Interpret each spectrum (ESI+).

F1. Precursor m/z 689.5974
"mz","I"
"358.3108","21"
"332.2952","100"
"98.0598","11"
Ranked ion formulas (unconfirmed): C46H77N2O2+, score 0.54. If right, neutral C46H76N2O2, [M+H]+. If C46H77N2O2+: fragment formulas: 358.3108 C24H40NO+, 332.2952 C22H38NO+. tR 951 s.

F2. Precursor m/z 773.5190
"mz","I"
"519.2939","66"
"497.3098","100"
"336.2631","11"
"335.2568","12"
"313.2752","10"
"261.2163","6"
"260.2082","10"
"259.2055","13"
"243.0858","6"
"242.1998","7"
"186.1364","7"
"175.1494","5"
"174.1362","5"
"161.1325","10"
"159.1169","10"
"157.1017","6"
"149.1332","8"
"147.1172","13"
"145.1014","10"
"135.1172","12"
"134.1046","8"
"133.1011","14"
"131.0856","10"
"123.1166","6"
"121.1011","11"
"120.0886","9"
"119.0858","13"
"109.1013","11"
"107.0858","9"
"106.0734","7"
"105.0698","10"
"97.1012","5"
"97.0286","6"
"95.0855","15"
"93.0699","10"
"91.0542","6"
Low-mass fragments fit 147.1172 C11H15+, 133.1011 C10H13+, 95.0855 C7H11+. tR 951 s.

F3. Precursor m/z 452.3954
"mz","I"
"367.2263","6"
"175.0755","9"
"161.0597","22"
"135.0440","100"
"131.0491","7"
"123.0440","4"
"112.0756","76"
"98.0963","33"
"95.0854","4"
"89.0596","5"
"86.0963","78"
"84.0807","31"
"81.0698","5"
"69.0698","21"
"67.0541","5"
Low-mass fragments fit 112.0756 C6H10NO+, 98.0963 C6H12N+, 86.0963 C5H12N+. Commonly read as 86.0963 (leucine or isoleucine immonium), though other structures fit. tR 952 s.

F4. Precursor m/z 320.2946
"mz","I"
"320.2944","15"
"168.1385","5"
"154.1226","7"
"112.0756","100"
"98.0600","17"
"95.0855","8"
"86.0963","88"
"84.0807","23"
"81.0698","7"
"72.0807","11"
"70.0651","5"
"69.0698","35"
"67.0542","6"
A weak lead: FA 16:2 amide of piperidine, C21H37NO, [M+H]+. tR 952 s.

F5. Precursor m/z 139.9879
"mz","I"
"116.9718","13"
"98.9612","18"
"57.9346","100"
Reads as inorganic or metal-containing ion. tR 953 s.

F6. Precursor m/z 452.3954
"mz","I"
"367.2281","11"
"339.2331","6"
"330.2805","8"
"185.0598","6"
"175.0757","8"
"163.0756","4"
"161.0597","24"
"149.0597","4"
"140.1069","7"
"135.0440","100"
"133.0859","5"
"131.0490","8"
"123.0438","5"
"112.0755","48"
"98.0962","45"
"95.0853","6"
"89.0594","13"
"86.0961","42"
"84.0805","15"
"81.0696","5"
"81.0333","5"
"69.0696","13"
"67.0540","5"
Best ion formula, uncertain: C24H54NO6+. The call may need more than this one scan. tR 955 s.

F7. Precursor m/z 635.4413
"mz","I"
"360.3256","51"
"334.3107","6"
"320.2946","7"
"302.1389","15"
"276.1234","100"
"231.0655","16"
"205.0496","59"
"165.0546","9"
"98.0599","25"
Best ion formula, uncertain: C39H59N2O5+. tR 957 s.

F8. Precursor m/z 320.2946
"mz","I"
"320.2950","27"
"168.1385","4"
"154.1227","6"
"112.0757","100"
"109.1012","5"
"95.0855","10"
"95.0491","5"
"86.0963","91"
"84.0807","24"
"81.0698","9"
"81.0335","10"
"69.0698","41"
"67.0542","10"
Fragments: 112.0757 C6H10NO+, 86.0963 C5H12N+. A weak lead: FA 16:2 amide of piperidine, C21H37NO, [M+H]+. tR 958 s.

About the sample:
Organism: Piper
MS platform: Orbitrap ID-X
Preparation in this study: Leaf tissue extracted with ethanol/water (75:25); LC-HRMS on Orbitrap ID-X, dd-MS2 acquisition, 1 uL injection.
Material: leaf
Method: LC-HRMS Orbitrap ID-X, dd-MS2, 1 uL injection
Extract: ethanol/water 75:25
Project: Piper Plants LC-HRMS Screening
